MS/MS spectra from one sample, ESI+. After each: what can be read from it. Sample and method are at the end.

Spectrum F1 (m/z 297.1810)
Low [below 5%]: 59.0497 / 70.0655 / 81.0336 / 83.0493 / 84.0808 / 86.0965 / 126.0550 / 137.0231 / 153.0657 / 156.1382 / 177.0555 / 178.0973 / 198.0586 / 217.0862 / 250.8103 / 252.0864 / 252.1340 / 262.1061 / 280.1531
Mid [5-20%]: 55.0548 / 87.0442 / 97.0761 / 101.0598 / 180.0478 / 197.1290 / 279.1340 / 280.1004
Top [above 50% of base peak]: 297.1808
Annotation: Best ion formula, uncertain: C15H25N2O4+. (p = 0.69). tR 1.6 min.
Assigned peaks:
  55.0548 C4H7+
  59.0497 C3H7O+
  70.0655 C4H8N+
  81.0336 C5H5O+
  83.0493 C5H7O+
  84.0808 C5H10N+
  86.0965 C5H12N+
  87.0442 C4H7O2+
  97.0761 C5H9N2+
  101.0598 C5H9O2+ (loss of C10H16N2O2)
  126.0550 C6H8NO2+ (loss of C9H17NO2)
  137.0231 C7H5O3+ (loss of C8H20N2O)
  153.0657 C7H9N2O2+ (loss of C8H16O2)
  156.1382 C9H18NO+ (loss of C6H7NO3)
  197.1290 C10H17N2O2+ (loss of C5H8O2)
  297.1808 precursor

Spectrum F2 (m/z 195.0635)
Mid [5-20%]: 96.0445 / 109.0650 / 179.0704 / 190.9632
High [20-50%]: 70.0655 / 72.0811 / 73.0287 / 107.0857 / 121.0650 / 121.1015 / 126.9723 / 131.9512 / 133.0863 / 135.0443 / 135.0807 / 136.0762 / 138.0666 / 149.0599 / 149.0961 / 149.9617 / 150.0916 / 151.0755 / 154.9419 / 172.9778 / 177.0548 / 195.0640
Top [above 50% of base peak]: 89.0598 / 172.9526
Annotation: By mass alone: 138.0666 C6H8N3O+, 135.0807 C9H11O+, 121.0650 C8H9O+, 109.0650 C7H9O+, 107.0857 C8H11+, 89.0598 C4H9O2+, 73.0287 C3H5O2+. Often a marker: 89.0598 (polyethylene glycol unit); isomers are possible. tR 1.6 min.

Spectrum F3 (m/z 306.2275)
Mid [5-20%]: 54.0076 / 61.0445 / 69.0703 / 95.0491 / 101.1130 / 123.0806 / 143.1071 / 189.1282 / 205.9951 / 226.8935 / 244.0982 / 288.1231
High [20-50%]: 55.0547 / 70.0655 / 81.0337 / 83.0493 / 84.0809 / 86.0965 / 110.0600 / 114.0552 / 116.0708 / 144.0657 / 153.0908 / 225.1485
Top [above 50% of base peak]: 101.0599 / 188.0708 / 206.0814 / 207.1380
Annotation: Best ion formula, uncertain: C15H32NO5+. This scan alone may not settle the call. (p = 0.76). tR 1.6 min.
Assigned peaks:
  55.0547 C4H7+
  69.0703 C5H9+
  81.0337 C5H5O+
  83.0493 C5H7O+
  95.0491 C6H7O+
  101.0599 C5H9O2+
  123.0806 C8H11O+ (loss of C7H21NO4)
  143.1071 C8H15O2+ (loss of C7H17NO3)
  153.0908 C9H13O2+ (loss of C6H19NO3)
  189.1282 C13H17O+ (loss of C2H15NO4)
  207.1380 C13H19O2+ (loss of C2H13NO3)
  225.1485 C13H21O3+ (loss of C2H11NO2)

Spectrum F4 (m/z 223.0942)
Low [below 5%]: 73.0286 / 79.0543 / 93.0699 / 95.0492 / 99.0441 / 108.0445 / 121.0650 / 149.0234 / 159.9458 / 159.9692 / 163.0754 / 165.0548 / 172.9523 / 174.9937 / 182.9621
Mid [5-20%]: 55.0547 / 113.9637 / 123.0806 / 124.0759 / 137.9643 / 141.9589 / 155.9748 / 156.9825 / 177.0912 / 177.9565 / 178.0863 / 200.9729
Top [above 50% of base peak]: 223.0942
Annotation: Best ion formula, uncertain: C10H16NaO4+. This scan alone may not settle the call. tR 1.6 min.

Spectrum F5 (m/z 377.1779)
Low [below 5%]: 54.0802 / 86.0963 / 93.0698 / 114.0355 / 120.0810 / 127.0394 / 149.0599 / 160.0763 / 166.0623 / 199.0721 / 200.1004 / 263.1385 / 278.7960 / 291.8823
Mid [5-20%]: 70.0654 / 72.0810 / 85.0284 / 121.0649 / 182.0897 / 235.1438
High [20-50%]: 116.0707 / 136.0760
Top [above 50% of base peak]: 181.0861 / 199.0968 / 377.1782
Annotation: By mass alone: 136.0760 C8H10NO+, 121.0649 C8H9O+, 116.0707 C5H10NO2+, 85.0284 C4H5O2+, 72.0810 C4H10N+, 70.0654 C4H8N+. Often a marker: 136.0760 (tyrosine immonium); isomers are possible. tR 1.6 min.

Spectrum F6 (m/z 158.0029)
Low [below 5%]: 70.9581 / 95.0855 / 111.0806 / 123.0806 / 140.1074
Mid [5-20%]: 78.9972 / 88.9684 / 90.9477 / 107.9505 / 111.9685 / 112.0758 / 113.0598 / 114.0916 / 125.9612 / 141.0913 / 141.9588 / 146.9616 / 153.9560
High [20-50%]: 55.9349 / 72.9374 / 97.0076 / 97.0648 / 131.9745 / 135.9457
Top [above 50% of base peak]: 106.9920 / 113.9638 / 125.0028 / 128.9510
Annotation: Reads as iron adduct ion (FeC5H10O2+). (p = 0.97). tR 1.6 min.

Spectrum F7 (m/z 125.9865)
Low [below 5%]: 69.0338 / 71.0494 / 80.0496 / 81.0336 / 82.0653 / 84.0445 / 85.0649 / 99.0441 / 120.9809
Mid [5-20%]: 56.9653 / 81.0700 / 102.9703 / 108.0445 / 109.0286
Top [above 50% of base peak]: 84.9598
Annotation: Reads as calcium adduct ion (CaC3H4NO2+). (p = 0.65). tR 1.6 min.

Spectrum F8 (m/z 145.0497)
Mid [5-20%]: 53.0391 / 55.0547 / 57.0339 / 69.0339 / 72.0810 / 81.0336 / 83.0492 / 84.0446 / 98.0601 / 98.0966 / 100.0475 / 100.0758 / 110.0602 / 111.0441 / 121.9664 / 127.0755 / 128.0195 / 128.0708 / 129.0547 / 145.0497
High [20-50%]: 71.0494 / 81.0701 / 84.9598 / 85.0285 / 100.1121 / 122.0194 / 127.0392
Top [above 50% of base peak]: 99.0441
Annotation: Ion formula C6H9O4+; adduct and structure open. tR 1.6 min.

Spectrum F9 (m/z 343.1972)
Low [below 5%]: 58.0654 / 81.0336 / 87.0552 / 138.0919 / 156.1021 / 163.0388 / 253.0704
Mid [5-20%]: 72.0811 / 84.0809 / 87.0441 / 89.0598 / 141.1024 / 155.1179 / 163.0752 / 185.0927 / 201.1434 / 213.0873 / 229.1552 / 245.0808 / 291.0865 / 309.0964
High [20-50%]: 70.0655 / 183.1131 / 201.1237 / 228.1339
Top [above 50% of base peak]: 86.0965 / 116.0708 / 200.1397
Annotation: Tentatively Asn-Leu-Pro, CC(C)CC(NC(=O)C(N)CC(N)=O)C(=O)N1CCCC1C(=O)O or a related isomer (C15H26N4O5, [M+H]+). (p = 0.52). tR 1.7 min.
Possible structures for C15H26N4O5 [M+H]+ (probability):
  Asn-Ile-Pro, CCC(C)C(NC(=O)C(N)CC(N)=O)C(=O)N1CCCC1C(=O)O (0.27)
  Asn-Leu-Pro, CC(C)CC(NC(=O)C(N)CC(N)=O)C(=O)N1CCCC1C(=O)O (0.09)
  not listed (0.64)
Assigned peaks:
  70.0655 C4H8N+
  72.0811 C4H10N+
  81.0336 C5H5O+
  84.0809 C5H10N+
  86.0965 C5H12N+
  87.0441 C4H7O2+
  87.0552 C3H7N2O+
  89.0598 C4H9O2+
  116.0708 C5H10NO2+
  138.0919 C8H12NO+
  141.1024 C7H13N2O+
  155.1179 C8H15N2O+ (loss of C7H12N2O4)
  156.1021 C8H14NO2+ (loss of C7H13N3O3)
  163.0388 C9H7O3+ (loss of C6H20N4O2)
  163.0752 C10H11O2+ (loss of C5H16N4O3)
  183.1131 C9H15N2O2+ (loss of C6H12N2O3)
  185.0927 C8H13N2O3+ (loss of C7H14N2O2)
  200.1397 C9H18N3O2+ (loss of C6H9NO3)
  201.1237 C9H17N2O3+ (loss of C6H10N2O2)
  213.0873 C9H13N2O4+ (loss of C6H14N2O)
  228.1339 C10H18N3O3+ (loss of C5H9NO2)
  229.1552 C11H21N2O3+ (loss of C4H6N2O2)

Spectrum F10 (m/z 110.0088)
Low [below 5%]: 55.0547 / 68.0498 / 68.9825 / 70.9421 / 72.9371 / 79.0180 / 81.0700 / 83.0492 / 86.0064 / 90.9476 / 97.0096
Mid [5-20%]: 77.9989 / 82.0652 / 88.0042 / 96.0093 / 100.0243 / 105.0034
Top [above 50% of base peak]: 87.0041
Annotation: Reads as magnesium adduct ion (MgC3H4NO2+). (p = 0.94). tR 1.7 min.

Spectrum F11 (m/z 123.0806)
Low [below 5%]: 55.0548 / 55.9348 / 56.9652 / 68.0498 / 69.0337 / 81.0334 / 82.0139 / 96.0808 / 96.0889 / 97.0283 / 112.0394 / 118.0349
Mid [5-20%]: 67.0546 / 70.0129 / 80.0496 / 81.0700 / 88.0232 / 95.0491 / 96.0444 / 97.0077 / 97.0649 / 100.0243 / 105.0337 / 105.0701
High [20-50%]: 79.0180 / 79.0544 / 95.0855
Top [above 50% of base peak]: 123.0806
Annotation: Ion C8H11O+, likely [M+H]+ of C8H10O; structure open. (p = 0.84). tR 1.7 min.
Possible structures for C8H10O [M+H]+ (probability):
  1-Phenylethanol, CC(O)c1ccccc1 (0.12)
  2-Phenylethanol, OCCc1ccccc1 (0.05)
  2-Methylbenzyl alcohol, Cc1ccccc1CO (0.05)
  not listed (0.78)
Assigned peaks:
  55.0548 C4H7+ (loss of C4H4O)
  67.0546 C5H7+ (loss of C3H4O)
  69.0337 C4H5O+ (loss of C4H6)
  79.0180 C5H3O+ (loss of C3H8)
  79.0544 C6H7+ (loss of C2H4O)
  81.0334 C5H5O+ (loss of C3H6)
  81.0700 C6H9+ (loss of C2H2O)
  95.0491 C6H7O+ (loss of C2H4)
  95.0855 C7H11+ (loss of CO)
  97.0649 C6H9O+ (loss of C2H2)
  105.0701 C8H9+ (loss of H2O)
  123.0806 precursor

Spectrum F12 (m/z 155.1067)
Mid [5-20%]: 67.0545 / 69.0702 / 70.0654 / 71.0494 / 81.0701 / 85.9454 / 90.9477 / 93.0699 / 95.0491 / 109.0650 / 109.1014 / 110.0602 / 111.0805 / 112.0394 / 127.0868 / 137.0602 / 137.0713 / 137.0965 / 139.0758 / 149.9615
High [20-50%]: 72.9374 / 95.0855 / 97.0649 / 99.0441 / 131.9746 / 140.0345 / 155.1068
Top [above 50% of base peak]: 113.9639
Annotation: Losses from the precursor: CH2O2 to 109.1014, C2H6O to 109.0650, C4H8 to 99.0441, C2H4O2 to 95.0855. By mass alone: 139.0758 C8H11O2+, 137.0965 C9H13O+, 127.0868 C6H11N2O+, 111.0805 C7H11O+, 110.0602 C6H8NO+, 109.1014 C8H13+, 109.0650 C7H9O+, 99.0441 C5H7O2+, 97.0649 C6H9O+, 95.0855 C7H11+, 95.0491 C6H7O+, 93.0699 C7H9+, 81.0701 C6H9+, 71.0494 C4H7O+, 69.0702 C5H9+, 67.0545 C5H7+. tR 1.7 min.

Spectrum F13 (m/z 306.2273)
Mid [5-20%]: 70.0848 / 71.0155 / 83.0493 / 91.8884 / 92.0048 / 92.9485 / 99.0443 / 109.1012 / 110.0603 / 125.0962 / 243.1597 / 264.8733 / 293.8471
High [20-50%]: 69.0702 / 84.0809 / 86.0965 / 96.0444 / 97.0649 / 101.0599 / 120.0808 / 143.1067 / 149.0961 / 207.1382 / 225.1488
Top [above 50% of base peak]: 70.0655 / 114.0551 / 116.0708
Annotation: Best ion formula, uncertain: C15H32NO5+. This scan alone may not settle the call. (p = 0.81). tR 1.8 min.
Assigned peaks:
  69.0702 C5H9+
  70.0655 C4H8N+
  83.0493 C5H7O+
  84.0809 C5H10N+
  86.0965 C5H12N+
  96.0444 C5H6NO+
  97.0649 C6H9O+
  99.0443 C5H7O2+
  101.0599 C5H9O2+
  109.1012 C8H13+ (loss of C7H19NO5)
  110.0603 C6H8NO+ (loss of C9H24O4)
  114.0551 C5H8NO2+ (loss of C10H24O3)
  116.0708 C5H10NO2+ (loss of C10H22O3)
  120.0808 C8H10N+ (loss of C7H22O5)
  125.0962 C8H13O+ (loss of C7H19NO4)
  143.1067 C8H15O2+ (loss of C7H17NO3)
  149.0961 C10H13O+ (loss of C5H19NO4)
  207.1382 C13H19O2+ (loss of C2H13NO3)
  225.1488 C13H21O3+ (loss of C2H11NO2)
  243.1597 C13H23O4+ (loss of C2H9NO)

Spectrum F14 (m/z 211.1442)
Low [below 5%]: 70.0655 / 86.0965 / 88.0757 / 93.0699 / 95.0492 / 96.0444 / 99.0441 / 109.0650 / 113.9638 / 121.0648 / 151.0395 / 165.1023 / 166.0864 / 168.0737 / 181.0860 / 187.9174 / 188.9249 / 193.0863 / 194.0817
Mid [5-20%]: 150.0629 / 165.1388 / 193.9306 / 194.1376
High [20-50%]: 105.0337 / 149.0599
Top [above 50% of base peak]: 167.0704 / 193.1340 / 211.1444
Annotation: Ion formula C11H19N2O2+; adduct and structure open. tR 1.8 min.

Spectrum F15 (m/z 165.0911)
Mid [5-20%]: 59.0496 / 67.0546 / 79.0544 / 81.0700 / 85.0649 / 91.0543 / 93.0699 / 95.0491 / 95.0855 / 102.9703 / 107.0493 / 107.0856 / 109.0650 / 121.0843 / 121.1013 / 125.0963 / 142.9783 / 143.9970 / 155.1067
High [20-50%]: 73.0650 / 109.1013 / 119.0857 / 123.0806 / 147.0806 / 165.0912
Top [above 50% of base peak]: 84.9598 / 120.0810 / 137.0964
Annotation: Losses from the precursor: H2O to 147.0806, CO to 137.0964, C2H2O to 123.0806, CH2O2 to 119.0857. By mass alone: 137.0964 C9H13O+, 125.0963 C8H13O+, 123.0806 C8H11O+, 121.1013 C9H13+, 120.0810 C8H10N+, 119.0857 C9H11+, 109.1013 C8H13+, 109.0650 C7H9O+, 107.0856 C8H11+, 107.0493 C7H7O+, 95.0855 C7H11+, 95.0491 C6H7O+, 93.0699 C7H9+, 91.0543 C7H7+, 85.0649 C5H9O+, 81.0700 C6H9+, 79.0544 C6H7+, 73.0650 C4H9O+, 67.0546 C5H7+, 59.0496 C3H7O+. Often a marker: 120.0810 (phenylalanine immonium); isomers are possible. tR 1.8 min.

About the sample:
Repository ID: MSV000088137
